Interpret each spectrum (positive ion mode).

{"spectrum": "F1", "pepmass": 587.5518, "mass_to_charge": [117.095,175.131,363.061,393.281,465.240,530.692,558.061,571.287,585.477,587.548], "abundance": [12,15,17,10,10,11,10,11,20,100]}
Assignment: Ion formula probably C36H72N2NaO2+. This ion alone may not settle the call. Observed at 9.1 min.

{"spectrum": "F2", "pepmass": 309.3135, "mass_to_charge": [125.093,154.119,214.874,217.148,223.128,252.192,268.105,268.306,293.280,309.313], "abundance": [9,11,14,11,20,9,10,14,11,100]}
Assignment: Ion formula probably C21H41O+. A better scan would help confirm this. Observed at 8.1 min.

{"spectrum": "F3", "pepmass": 480.4195, "mass_to_charge": [87.044,98.983,100.914,117.000,170.193,173.092,268.172,390.187,435.357,436.369], "abundance": [7,100,5,5,5,5,5,6,11,14], "annotation": ["","H4O4P+","","","","","","","C24H52O4P+ (C2H7N lost)",""]}
Assignment: C26H59NO4P+; most likely C26H55O4P as [M+NH4]+. No structure assigned. Class: Organic phosphoric acids and derivatives. A better scan would help confirm this. Observed at 8.9 min.
Structure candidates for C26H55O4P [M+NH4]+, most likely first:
- 26% didodecyl ethyl phosphate, CCCCCCCCCCCCOP(=O)(OCC)OCCCCCCCCCCCC
- 74% none of these

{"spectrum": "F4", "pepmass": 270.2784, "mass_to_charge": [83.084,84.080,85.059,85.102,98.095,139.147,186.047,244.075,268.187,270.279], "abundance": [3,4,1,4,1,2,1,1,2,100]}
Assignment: Ion formula C17H36NO+; adduct and structure open. Observed at 8.2 min.

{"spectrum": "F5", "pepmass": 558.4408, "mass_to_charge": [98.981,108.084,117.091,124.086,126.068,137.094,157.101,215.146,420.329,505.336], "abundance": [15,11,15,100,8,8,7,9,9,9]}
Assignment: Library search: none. No formula scored well. Small ions: 157.101 C12H13+, 124.086 C6H10N3+. Observed at 8.9 min.

{"spectrum": "F6", "pepmass": 594.4950, "mass_to_charge": [124.085,173.155,282.278,309.324,310.310,339.326,355.066,591.388,592.410,594.490], "abundance": [12,11,11,13,100,14,10,9,9,12], "annotation": ["","","C18H36NO+","","C20H40NO+","","","","","precursor"]}
Assignment: Ion formula probably C32H68NO8+. A better scan would help confirm this. Observed at 8.7 min.

{"spectrum": "F7", "pepmass": 166.0964, "mass_to_charge": [83.059,84.043,107.057,123.907,124.086,125.073,125.087,126.103,131.048,166.097], "abundance": [3,6,4,3,65,6,4,3,3,100], "annotation": ["","","","","C6H10N3+ (C2H2O lost)","","","","","precursor"]}
Assignment: C8H12N3O+; most likely C8H11N3O as [M+H]+. No structure assigned. A better scan would help confirm this. Observed at 9.0 min.

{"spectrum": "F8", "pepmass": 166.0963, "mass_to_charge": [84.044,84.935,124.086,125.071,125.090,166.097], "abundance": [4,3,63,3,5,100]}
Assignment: Ion formula probably C8H12N3O+. A better scan would help confirm this. Observed at 8.9 min.

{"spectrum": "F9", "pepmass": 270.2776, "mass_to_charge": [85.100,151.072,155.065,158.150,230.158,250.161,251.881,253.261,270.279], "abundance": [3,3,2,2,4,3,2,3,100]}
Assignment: Ion formula probably C17H36NO+. A better scan would help confirm this. Observed at 8.1 min.

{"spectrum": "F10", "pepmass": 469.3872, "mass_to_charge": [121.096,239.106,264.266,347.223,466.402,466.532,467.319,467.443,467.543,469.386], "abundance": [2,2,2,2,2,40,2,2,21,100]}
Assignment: Ion formula probably C26H54NaO5+. This ion alone may not settle the call. Observed at 8.6 min.

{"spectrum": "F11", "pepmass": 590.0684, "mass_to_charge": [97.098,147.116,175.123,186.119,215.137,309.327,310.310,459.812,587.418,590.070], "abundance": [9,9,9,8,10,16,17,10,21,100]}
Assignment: Reads as inorganic or metal-containing ion. A better scan would help confirm this. Observed at 9.0 min.

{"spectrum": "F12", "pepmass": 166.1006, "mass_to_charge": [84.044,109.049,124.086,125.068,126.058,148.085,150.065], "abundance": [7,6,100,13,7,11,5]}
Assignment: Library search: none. No formula scored well. Observed at 8.8 min.

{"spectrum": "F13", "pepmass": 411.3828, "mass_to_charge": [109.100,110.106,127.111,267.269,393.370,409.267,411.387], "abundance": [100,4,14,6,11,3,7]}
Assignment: Ion formula C26H51O3+; adduct and structure open. A better scan would help confirm this. Observed at 8.4 min.

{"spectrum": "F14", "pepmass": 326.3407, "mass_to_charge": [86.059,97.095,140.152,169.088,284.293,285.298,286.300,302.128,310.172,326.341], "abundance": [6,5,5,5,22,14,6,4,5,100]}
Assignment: Ion formula C21H44NO+; adduct and structure open. A better scan would help confirm this. Observed at 8.5 min.

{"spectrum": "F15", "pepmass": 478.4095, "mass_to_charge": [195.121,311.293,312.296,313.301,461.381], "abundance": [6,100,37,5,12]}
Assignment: Ion formula C26H56NO6+; adduct and structure open. Some main peaks are unassigned, so the spectrum may be mixed. Observed at 8.2 min.

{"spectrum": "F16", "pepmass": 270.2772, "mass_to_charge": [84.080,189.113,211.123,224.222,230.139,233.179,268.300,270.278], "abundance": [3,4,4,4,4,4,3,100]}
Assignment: Ion formula probably C17H36NO+. A better scan would help confirm this. Observed at 8.3 min.

{"spectrum": "F17", "pepmass": 565.5683, "mass_to_charge": [117.089,137.105,175.135,281.294,282.278,299.310,309.325,310.313,327.332,565.568], "abundance": [25,12,20,12,100,15,12,43,14,71], "annotation": ["","","C12H17N+•","C18H37N2+","C18H36NO+","","C20H41N2+","","","precursor"]}
Assignment: Ion formula probably C36H73N2O2+. A better scan would help confirm this. Observed at 9.0 min.
Structure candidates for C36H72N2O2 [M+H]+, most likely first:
- 24% N-[2-(hexadecanoylamino)ethyl]octadecanamide, CCCCCCCCCCCCCCCCCC(=O)NCCNC(=O)CCCCCCCCCCCCCCC
- 7% N-[4-(hexadecanoylamino)butyl]hexadecanamide, CCCCCCCCCCCCCCCC(=O)NCCCCNC(=O)CCCCCCCCCCCCCCC
- 3% 2-[1-(octadecanoylamino)ethyl]hexadecanamide, CCCCCCCCCCCCCCCCCC(=O)NC(C)C(CCCCCCCCCCCCCC)C(N)=O
- 66% none of these

{"spectrum": "F18", "pepmass": 411.3824, "mass_to_charge": [109.100,127.109,135.115,169.032,188.076,205.100,291.246,393.315,393.365,394.235], "abundance": [100,33,7,7,10,9,6,9,12,6], "annotation": ["C8H13+","","","","","","","","",""]}
Assignment: C26H51O3+; most likely C26H50O3 as [M+H]+. No structure assigned. A better scan would help confirm this. Observed at 8.4 min.

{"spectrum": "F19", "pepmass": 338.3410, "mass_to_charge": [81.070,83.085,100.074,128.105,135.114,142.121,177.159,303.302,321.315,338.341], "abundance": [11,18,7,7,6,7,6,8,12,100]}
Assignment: Tentatively the lipid FA 22:1 amide (C22H43NO, [M+H]+). Observed at 8.4 min.

{"spectrum": "F20", "pepmass": 565.5660, "mass_to_charge": [117.089,281.292,282.278,283.286,299.308,300.306,309.327,310.310,327.334,565.565], "abundance": [14,22,68,10,13,6,6,50,12,100], "annotation": ["","","C18H36NO+","","","","C20H41N2+","C20H40NO+","","precursor"]}
Assignment: [M+H]+ of C36H72N2O2; a weak lead is N-[2-(hexadecanoylamino)ethyl]octadecanamide, CCCCCCCCCCCCCCCCCC(=O)NCCNC(=O)CCCCCCCCCCCCCCC or something close to it. A better scan would help confirm this. Observed at 9.1 min.
Structure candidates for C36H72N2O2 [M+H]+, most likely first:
- 69% N-[2-(hexadecanoylamino)ethyl]octadecanamide, CCCCCCCCCCCCCCCCCC(=O)NCCNC(=O)CCCCCCCCCCCCCCC
- 31% none of these

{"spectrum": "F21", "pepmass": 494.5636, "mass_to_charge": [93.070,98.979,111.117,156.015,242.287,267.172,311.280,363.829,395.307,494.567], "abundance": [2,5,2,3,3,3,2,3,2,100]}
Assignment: Ion formula probably C34H72N+. A better scan would help confirm this. Observed at 8.2 min.

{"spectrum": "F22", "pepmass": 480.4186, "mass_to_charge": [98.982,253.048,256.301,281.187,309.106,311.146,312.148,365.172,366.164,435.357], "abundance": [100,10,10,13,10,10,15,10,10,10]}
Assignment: Ion formula probably C26H59NO4P+. A better scan would help confirm this. Some main peaks are unassigned, so the spectrum may be mixed. Observed at 8.9 min.

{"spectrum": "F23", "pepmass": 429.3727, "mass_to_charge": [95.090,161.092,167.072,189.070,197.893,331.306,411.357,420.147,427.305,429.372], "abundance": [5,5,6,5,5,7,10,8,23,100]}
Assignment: Ion formula C29H49O2+; adduct and structure open. A better scan would help confirm this. Observed at 8.6 min.

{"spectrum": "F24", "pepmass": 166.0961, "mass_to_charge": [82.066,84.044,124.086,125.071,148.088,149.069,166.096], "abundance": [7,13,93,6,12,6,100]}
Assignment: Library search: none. No formula scored well. Precursor loses C2H2O to 124.086. Small ions: 125.071 C6H9N2O+, 84.044 C4H6NO+. Observed at 8.2 min.

{"spectrum": "F25", "pepmass": 565.5684, "mass_to_charge": [108.083,117.092,175.131,281.295,282.277,283.279,310.308,311.313,563.371,565.565], "abundance": [10,22,12,15,58,12,100,14,18,83], "annotation": ["","","","C18H37N2+","C18H36NO+","","C20H40NO+","","","precursor"]}
Assignment: Ion formula probably C36H73N2O2+. Observed at 9.0 min.
Structure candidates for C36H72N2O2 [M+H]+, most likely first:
- 20% N-[2-(hexadecanoylamino)ethyl]octadecanamide, CCCCCCCCCCCCCCCCCC(=O)NCCNC(=O)CCCCCCCCCCCCCCC
- 5% N-[4-(hexadecanoylamino)butyl]hexadecanamide, CCCCCCCCCCCCCCCC(=O)NCCCCNC(=O)CCCCCCCCCCCCCCC
- 75% none of these

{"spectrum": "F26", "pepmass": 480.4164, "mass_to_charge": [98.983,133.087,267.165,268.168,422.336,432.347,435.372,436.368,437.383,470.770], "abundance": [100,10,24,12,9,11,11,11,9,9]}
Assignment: Ion formula probably C26H59NO4P+. A better scan would help confirm this. Observed at 8.9 min.

{"spectrum": "F27", "pepmass": 338.3410, "mass_to_charge": [83.085,97.101,114.090,135.116,149.130,303.302,304.305,321.313,322.317,338.341], "abundance": [4,5,3,3,3,7,3,16,3,100], "annotation": ["C6H11+","C7H13+","","C10H15+","","","","C22H41O+ (NH3 lost)","","precursor"]}
Assignment: Tentatively the lipid FA 22:1 amide (C22H43NO, [M+H]+). Observed at 8.4 min.

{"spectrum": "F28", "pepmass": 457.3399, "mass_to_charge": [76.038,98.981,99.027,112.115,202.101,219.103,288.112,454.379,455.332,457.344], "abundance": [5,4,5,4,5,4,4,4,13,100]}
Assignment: Ion formula probably C28H45N2O3+. A better scan would help confirm this. Observed at 8.9 min.

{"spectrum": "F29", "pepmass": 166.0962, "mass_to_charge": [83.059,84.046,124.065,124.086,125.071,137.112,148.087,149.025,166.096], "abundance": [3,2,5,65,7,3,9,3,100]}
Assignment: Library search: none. No formula scored well. Precursor loses C2H2O to 124.086. Small ions: 125.071 C6H9N2O+. Observed at 9.1 min.

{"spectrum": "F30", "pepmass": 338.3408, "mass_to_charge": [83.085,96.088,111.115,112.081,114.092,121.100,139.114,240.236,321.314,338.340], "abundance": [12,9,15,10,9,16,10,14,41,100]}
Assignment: Ion formula probably C22H44NO+. Observed at 8.4 min.

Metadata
Organism: Homo sapiens
Acquired on: maXis impact HD
Method: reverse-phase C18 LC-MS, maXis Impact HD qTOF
Material: stool (fecal swab)
Extract: 90% ethanol-water
Study: American Gut Phase 1 - Metabolomics
Repository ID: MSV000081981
